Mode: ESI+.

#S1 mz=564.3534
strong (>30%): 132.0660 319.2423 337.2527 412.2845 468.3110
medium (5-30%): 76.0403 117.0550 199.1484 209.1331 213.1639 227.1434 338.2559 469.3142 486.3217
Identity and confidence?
Best ion formula, uncertain: C31H50NO8+. RT 8.4 min.
Fragment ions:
486.3217: C29H44NO5+ (loss of C2H6O3)
468.3110: C29H42NO4+ (loss of C2H8O4)
412.2845: C26H38NO3+
337.2527: C24H33O+
227.1434: C16H19O+
213.1639: C16H21+
209.1331: C16H17+
199.1484: C15H19+
132.0660: C5H10NO3+
117.0550: C5H9O3+
76.0403: C2H6NO2+

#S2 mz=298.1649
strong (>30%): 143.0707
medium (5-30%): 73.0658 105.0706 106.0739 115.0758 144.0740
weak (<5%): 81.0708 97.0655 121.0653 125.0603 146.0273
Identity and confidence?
C15H24NO5+; most likely C15H20O5 as [M+NH4]+. No structure assigned. RT 8.4 min.
Fragment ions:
115.0758: C6H11O2+
105.0706: C8H9+
73.0658: C4H9O+

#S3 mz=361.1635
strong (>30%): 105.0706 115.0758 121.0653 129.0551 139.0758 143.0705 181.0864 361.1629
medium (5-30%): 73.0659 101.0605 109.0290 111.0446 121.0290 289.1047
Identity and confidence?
Best ion formula, uncertain: C20H25O6+. RT 8.4 min.
Fragment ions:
361.1629: C20H25O6+ precursor
181.0864: C10H13O3+
139.0758: C8H11O2+
129.0551: C6H9O3+
121.0653: C8H9O+
121.0290: C7H5O2+
115.0758: C6H11O2+
111.0446: C6H7O2+
109.0290: C6H5O2+
105.0706: C8H9+
101.0605: C5H9O2+
73.0659: C4H9O+

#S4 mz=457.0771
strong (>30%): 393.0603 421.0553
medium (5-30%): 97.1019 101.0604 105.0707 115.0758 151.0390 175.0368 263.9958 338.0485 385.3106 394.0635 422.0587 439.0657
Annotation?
Best ion formula, uncertain: C22H17O11+. RT 8.3 min.
Fragment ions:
439.0657: C22H15O10+ (loss of H2O)
421.0553: C22H13O9+ (loss of 2 H2O)
393.0603: C21H13O8+ (loss of CH2O2 + H2O)
151.0390: C8H7O3+
105.0707: C8H9+

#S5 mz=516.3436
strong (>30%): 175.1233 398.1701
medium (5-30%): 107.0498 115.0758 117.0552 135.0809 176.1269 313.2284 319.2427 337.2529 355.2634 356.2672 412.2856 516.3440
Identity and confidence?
Fragments with one fitting formula: 117.0552 C5H9O3+, 107.0498 C7H7O+. RT 8.4 min.

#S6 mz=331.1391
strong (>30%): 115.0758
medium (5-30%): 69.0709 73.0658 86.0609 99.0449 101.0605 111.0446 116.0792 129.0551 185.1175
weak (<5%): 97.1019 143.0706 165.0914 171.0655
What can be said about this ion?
Best ion formula, uncertain: C15H23O8+. RT 8.3 min.
Fragment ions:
185.1175: C10H17O3+
171.0655: C8H11O4+
165.0914: C10H13O2+
129.0551: C6H9O3+
115.0758: C6H11O2+
111.0446: C6H7O2+
101.0605: C5H9O2+
99.0449: C5H7O2+
97.1019: C7H13+
73.0658: C4H9O+
69.0709: C5H9+

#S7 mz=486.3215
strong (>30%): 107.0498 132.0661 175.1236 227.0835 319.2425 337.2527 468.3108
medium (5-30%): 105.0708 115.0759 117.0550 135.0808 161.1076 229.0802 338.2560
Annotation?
Best ion formula, uncertain: C29H44NO5+. Possibly formed in the source. RT 8.4 min.
Fragment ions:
468.3108: C29H42NO4+ (loss of H2O)
337.2527: C24H33O+
319.2425: C24H31+
135.0808: C9H11O+
132.0661: C5H10NO3+
117.0550: C5H9O3+
115.0759: C6H11O2+
107.0498: C7H7O+
105.0708: C8H9+

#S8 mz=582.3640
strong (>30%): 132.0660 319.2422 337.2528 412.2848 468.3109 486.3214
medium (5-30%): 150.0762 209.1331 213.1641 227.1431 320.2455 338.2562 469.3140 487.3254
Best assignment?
Best ion formula, uncertain: C31H52NO9+. Another ion of the same compound would help confirm this. RT 8.4 min.
Fragment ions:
486.3214: C29H44NO5+ (loss of C2H8O4)
468.3109: C29H42NO4+
412.2848: C23H40O6+•
319.2422: C24H31+
227.1431: C16H19O+
213.1641: C16H21+
209.1331: C16H17+
150.0762: C5H12NO4+
132.0660: C5H10NO3+

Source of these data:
Organism or sample type: Fusarium fujikuroi
Instrument: Q Exactive
This injection: medium: high-nitrogen ICI medium (60 mM NH4NO3); material: culture extract; treatment: unconditioned medium control
Title: Fusarium
MassIVE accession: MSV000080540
